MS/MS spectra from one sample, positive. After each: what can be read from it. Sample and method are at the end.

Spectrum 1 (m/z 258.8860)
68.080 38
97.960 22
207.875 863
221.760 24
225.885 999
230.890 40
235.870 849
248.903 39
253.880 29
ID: Reads as iron adduct ion (Fe2C4H5NO5+). RT 3.4 min.

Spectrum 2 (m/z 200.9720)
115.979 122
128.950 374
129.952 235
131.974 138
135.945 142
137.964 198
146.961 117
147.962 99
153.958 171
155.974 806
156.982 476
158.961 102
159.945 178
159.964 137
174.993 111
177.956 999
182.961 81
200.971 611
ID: Reads as inorganic or metal-containing ion. RT 3.4 min.

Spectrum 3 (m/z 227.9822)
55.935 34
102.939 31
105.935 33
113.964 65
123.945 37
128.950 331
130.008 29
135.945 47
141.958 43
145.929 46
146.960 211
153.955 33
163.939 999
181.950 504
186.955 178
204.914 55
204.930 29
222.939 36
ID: Reads as inorganic or metal-containing ion. RT 3.4 min.

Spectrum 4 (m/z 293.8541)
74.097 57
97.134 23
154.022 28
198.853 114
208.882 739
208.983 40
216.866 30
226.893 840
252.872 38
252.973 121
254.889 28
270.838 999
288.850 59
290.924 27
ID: Reads as inorganic or metal-containing ion. RT 3.4 min.

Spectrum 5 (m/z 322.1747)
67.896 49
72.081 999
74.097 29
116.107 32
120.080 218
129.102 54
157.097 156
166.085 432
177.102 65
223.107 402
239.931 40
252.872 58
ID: Tentatively Val-Gly-Phe, CC(C)C(N)C(=O)NCC(=O)NC(Cc1ccccc1)C(=O)O or a related isomer (C16H23N3O4, [M+H]+). RT 9.8 min.
Ranked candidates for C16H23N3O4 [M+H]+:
- Val-Gly-Phe, CC(C)C(N)C(=O)NCC(=O)NC(Cc1ccccc1)C(=O)O 0.64
- something else 0.36

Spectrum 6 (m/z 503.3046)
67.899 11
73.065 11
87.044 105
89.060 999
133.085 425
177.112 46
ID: [M+H]+ of C22H46O12, probably undecaethylene glycol, OCCOCCOCCOCCOCCOCCOCCOCCOCCOCCOCCO. Likely class: Organooxygen compounds. RT 10.2 min.
Ranked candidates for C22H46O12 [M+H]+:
- undecaethylene glycol, OCCOCCOCCOCCOCCOCCOCCOCCOCCOCCOCCO 0.86
- something else 0.14

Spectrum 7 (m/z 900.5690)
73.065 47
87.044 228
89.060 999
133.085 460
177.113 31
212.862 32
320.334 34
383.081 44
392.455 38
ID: Tentative composition C40H86NO20+. RT 11.3 min.

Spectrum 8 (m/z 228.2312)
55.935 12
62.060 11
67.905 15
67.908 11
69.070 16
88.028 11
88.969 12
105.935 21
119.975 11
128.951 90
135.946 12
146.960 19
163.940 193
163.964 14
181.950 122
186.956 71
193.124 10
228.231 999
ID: Reads as inorganic or metal-containing ion. RT 12.0 min.

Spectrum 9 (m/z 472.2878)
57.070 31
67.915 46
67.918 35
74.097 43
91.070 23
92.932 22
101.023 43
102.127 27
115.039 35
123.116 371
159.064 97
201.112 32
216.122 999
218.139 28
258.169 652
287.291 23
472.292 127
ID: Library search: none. Formula candidates: C24H42NO8+, score 0.87. Assuming C24H42NO8+: main product ions: 258.169 C13H24NO4+, 216.122 C10H18NO4+, 159.064 C7H11O4+, 123.116 C9H15+, 101.023 C4H5O3+. RT 14.2 min.

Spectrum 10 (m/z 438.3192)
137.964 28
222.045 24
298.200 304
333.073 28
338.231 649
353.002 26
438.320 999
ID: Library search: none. Formula candidates: C25H44NO5+, score 0.74. RT 14.3 min.

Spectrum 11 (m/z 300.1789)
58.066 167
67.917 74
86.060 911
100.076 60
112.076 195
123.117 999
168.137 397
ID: Composition C15H26NO5+; not identified further. This scan alone may not settle the call. RT 14.3 min.

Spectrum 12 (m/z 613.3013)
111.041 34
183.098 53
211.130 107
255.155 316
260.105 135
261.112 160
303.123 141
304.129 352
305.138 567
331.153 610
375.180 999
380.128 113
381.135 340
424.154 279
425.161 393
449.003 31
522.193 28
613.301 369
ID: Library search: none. No formula scored well. RT 14.6 min.

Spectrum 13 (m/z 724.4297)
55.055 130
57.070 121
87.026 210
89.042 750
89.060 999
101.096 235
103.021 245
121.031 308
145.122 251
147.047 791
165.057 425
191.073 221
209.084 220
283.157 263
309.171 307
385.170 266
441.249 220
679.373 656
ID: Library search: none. No formula scored well. Losses from the precursor: C2H7N to 679.373. Fragments with one fitting formula: 101.096 C6H13O+, 89.060 C4H9O2+, 57.070 C4H9+, 55.055 C4H7+. RT 14.7 min.

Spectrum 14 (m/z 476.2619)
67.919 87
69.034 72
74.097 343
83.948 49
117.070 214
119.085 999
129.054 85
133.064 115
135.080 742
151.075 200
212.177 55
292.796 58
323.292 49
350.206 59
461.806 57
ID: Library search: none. Formula candidates: C26H38NO7+, score 0.77. Fragments with one fitting formula: 135.080 C9H11O+, 129.054 C6H9O3+, 119.085 C9H11+, 117.070 C9H9+, 74.097 C4H12N+. RT 15.1 min.

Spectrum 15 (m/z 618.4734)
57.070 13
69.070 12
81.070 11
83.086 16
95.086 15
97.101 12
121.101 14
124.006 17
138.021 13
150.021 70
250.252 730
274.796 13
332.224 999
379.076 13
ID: Tentatively Flavocristamide A, CC(C)CCCCCCCCCC=CC(O)C(CS(=O)(=O)O)NC(=O)CC(O)CCCCCCCCCCCC(C)C or a related isomer (C34H67NO6S, [M+H]+). Likely class: Fatty Acyls. RT 15.2 min.
Ranked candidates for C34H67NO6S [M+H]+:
- Flavocristamide A, CC(C)CCCCCCCCCC=CC(O)C(CS(=O)(=O)O)NC(=O)CC(O)CCCCCCCCCCCC(C)C 0.33
- CCCCCCCCCCCCC=CC(O)C(CS(=O)(=O)O)NC(=O)C(O)CCCCCCCCCCCCCCC 0.05
- something else 0.62

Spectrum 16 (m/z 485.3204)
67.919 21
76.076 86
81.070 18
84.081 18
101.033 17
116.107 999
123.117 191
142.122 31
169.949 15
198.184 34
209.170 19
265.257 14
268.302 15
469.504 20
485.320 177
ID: Tentative composition C25H45N2O7+. RT 15.4 min.

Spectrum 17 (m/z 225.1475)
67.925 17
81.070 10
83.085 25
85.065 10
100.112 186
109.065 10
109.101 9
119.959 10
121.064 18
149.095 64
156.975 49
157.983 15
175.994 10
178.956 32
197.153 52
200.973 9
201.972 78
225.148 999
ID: Assigned ions: 197.153 C12H21O2+, 149.095 C10H13O+, 121.064 C8H9O+, 83.085 C6H11+. Ion C13H21O3+, likely [M+H]+ of C13H20O3; structure open. RT 15.9 min.

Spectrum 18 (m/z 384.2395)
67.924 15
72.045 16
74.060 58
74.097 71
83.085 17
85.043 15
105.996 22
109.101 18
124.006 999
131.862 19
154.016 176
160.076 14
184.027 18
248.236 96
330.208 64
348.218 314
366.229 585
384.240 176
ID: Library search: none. No formula scored well. Losses from the precursor: H2O to 366.229. Fragments with one fitting formula: 74.097 C4H12N+, 74.060 C3H8NO+. RT 16.2 min.

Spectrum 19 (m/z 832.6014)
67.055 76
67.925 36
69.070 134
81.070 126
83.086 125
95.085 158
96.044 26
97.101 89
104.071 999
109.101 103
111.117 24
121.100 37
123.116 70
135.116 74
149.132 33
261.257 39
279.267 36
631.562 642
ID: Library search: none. No formula scored well. Fragments with one fitting formula: 104.071 C4H10NO2+, 95.085 C7H11+, 83.086 C6H11+, 81.070 C6H9+, 69.070 C5H9+. RT 16.9 min.

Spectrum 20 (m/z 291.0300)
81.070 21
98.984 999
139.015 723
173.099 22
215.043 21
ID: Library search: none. Formula candidates: C8H12NaO10+, score 0.09. RT 17.1 min.

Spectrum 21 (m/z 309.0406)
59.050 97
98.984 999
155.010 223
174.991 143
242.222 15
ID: Tentative composition C9H20Cl2O5P+. RT 17.1 min.

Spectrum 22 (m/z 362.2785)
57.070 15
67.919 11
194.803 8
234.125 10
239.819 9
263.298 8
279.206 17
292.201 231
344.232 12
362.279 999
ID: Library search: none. Formula candidates: C21H36N3O2+, score 0.59. The first would be C21H35N3O2 as [M+H]+. Assuming C21H36N3O2+: assigned ions: 292.201 C16H26N3O2+, 279.206 C16H27N2O2+. RT 17.2 min.

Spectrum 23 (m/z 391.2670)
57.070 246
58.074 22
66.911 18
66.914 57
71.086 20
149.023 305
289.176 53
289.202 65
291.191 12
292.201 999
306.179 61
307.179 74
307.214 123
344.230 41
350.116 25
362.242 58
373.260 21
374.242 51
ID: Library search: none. Formula candidates: C21H35N4O3+, score 0.72. The first would be C21H34N4O3 as [M+H]+. Fragments with one fitting formula: 57.070 C4H9+. RT 17.2 min.

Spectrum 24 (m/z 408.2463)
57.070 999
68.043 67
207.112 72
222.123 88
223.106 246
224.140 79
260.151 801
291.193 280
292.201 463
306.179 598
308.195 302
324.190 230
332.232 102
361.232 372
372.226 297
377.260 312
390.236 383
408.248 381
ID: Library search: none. No formula scored well. Losses from the precursor: 2 H2O to 372.226. Fragments with one fitting formula: 57.070 C4H9+. RT 17.2 min.

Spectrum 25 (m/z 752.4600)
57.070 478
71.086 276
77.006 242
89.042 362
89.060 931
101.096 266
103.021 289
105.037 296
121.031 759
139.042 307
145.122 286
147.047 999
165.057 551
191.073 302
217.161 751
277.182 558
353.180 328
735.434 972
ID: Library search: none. Formula candidates: C37H70NO12S+, score 0.08. Losses from the precursor: NH3 to 735.434. Fragments with one fitting formula: 101.096 C6H13O+, 89.060 C4H9O2+, 71.086 C5H11+, 57.070 C4H9+. RT 17.4 min.

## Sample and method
Source: Postechiella marina
Instrument: Q Exactive Plus
Preparation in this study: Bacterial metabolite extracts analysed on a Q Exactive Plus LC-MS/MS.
Setting: Wadden Sea isolate
Material: bacterial metabolite extract
Data set: microbeMASST submission MPI Bremen
